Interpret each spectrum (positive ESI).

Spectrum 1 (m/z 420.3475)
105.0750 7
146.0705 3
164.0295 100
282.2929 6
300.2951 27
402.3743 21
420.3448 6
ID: Ion formula C26H46NO3+; adduct and structure open. This scan alone may not settle the call. Some main peaks are unassigned, so the spectrum may be mixed. Eluted at 1976 s.

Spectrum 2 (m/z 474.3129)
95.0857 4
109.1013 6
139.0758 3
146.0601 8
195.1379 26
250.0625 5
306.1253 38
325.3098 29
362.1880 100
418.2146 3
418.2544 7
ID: Formula candidates: C28H45NO3P+, score 0.10. Small ions: 109.1013 C8H13+. Eluted at 1978 s.

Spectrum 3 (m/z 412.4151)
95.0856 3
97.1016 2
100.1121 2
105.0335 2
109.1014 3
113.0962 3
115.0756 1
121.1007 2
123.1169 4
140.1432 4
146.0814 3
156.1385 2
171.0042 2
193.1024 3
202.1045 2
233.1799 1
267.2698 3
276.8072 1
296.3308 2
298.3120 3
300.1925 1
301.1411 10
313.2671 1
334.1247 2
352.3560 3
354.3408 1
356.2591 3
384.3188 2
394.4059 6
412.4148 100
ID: Best ion formula, uncertain: C26H54NO2+. Confidence 0.59. Eluted at 1980 s.
Peaks: 95.0856 = C7H11+; 97.1016 = C7H13+; 100.1121 = C6H14N+; 109.1014 = C8H13+; 113.0962 = C7H13O+; 115.0756 = C6H11O2+; 121.1007 = C9H13+; 123.1169 = C9H15+; 140.1432 = C9H18N+; 156.1385 = C9H18NO+; 267.2698 = C18H35O+; 296.3308 = C20H42N+; 298.3120 = C19H40NO+; 352.3560 = C23H46NO+; 394.4059 = C26H52NO+; 412.4148 = C26H54NO2+ (precursor)

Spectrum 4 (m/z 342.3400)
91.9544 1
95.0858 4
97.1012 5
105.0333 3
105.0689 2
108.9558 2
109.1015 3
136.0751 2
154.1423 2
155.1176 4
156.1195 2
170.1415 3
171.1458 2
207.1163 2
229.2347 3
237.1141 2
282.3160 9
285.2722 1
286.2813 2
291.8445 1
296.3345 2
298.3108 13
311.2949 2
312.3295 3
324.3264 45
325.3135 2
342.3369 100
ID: Small ions: 109.1015 C8H13+, 97.1012 C7H13+, 95.0858 C7H11+. Eluted at 1983 s.

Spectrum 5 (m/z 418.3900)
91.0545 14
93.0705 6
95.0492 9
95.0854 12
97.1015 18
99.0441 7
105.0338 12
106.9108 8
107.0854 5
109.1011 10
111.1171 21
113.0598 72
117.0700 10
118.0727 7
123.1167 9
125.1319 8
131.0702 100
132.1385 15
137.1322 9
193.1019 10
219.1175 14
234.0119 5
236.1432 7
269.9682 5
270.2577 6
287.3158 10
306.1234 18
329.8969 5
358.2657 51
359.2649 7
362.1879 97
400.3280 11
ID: Small ions: 137.1322 C10H17+, 132.1385 C7H18NO+, 125.1319 C9H17+, 123.1167 C9H15+, 117.0700 C9H9+, 113.0598 C6H9O2+, 111.1171 C8H15+, 109.1011 C8H13+, 107.0854 C8H11+, 99.0441 C5H7O2+, 97.1015 C7H13+, 95.0854 C7H11+, 95.0492 C6H7O+, 93.0705 C7H9+, 91.0545 C7H7+. Eluted at 1995 s.

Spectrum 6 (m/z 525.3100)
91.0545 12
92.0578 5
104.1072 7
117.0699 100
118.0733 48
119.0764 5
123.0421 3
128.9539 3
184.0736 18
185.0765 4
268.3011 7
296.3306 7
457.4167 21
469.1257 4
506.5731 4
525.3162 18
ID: Small ions: 117.0699 C9H9+, 104.1072 C5H14NO+, 91.0545 C7H7+. Eluted at 1999 s.

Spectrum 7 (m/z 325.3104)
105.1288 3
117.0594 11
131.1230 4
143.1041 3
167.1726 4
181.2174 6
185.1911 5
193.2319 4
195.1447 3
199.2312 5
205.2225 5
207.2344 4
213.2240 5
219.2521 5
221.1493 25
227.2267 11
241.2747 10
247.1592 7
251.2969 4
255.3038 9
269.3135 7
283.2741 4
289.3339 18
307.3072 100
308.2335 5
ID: Ion formula C21H41O2+; adduct and structure open. This scan alone may not settle the call. Some main peaks are unassigned, so the spectrum may be mixed. Eluted at 2006 s.

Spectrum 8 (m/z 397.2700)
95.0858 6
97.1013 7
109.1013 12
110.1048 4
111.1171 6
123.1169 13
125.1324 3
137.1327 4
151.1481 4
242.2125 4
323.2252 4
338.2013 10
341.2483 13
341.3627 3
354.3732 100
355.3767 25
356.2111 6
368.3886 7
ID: Small ions: 123.1169 C9H15+, 111.1171 C8H15+, 109.1013 C8H13+, 97.1013 C7H13+, 95.0858 C7H11+. Eluted at 2016 s.

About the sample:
Species: Homo sapiens
Instrument: LTQ Orbitrap Velos
Sample metadata: treatment: mock infection; extract: MPLEx chloroform/methanol, lipid phase; time: 36 h; method: lipidomics, positive mode, LC-MS/MS, LTQ Orbitrap Velos; material: primary human airway epithelial cells
Title: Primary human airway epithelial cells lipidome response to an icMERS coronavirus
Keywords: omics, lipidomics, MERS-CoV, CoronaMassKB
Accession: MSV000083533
